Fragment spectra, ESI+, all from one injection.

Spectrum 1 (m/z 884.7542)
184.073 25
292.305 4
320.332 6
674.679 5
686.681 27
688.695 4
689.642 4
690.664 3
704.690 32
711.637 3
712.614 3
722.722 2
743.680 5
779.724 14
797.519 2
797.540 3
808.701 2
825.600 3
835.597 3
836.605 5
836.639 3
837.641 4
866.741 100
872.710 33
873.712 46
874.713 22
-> A weak lead: HexCer 46:1;O3, C52H101NO9, [M+H]+. Estimated probability 0.53. It comes off at 543 s.
Assigned peaks: m/z 320.332 C22H42N+; m/z 674.679 C45H88NO2+; m/z 686.681 C46H88NO2+ (loss of C6H14O7); m/z 688.695 C46H90NO2+ (loss of C6H12O7); m/z 689.642 C45H85O4+ (loss of C7H17NO5); m/z 704.690 C46H90NO3+ (loss of C6H12O6); m/z 743.680 C45H91O7+ (loss of C7H11NO2); m/z 866.741 C52H100NO8+ (loss of H2O)

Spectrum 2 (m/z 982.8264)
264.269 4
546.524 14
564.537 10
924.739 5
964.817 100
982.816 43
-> Ion C58H112NO10+, likely [M+H]+ of C58H111NO10; structure open. Likely class: Sphingolipids. Estimated probability 0.87. It comes off at 549 s.
Assigned peaks: m/z 264.269 C18H34N+; m/z 546.524 C36H68NO2+; m/z 564.537 C36H70NO3+; m/z 964.817 C58H110NO9+ (loss of H2O)
Candidates for C58H111NO10 [M+H]+, with the chance of each: CCCCCCCCCCCCCC=CC(O)C(COC1OC(CO)C(O)C(O)C1OC(=O)CCCCCCCCCCCCCCC)NC(=O)C(O)CCCCCCCCCCCCCCCC 21%; not listed 79%

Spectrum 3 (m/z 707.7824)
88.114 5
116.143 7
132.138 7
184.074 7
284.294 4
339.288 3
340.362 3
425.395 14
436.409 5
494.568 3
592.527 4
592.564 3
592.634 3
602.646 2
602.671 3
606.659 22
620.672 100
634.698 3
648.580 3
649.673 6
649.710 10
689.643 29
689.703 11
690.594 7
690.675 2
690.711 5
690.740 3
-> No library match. No formula scored well. Fragments with one fitting formula: 132.138 C7H18NO+, 116.143 C7H18N+. It comes off at 581 s.

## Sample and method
Organism or sample type: Mus musculus
Run details: treatment: control diet; time: 24 weeks of age; material: dorsal root ganglia; strain: C57BL/6
Dataset: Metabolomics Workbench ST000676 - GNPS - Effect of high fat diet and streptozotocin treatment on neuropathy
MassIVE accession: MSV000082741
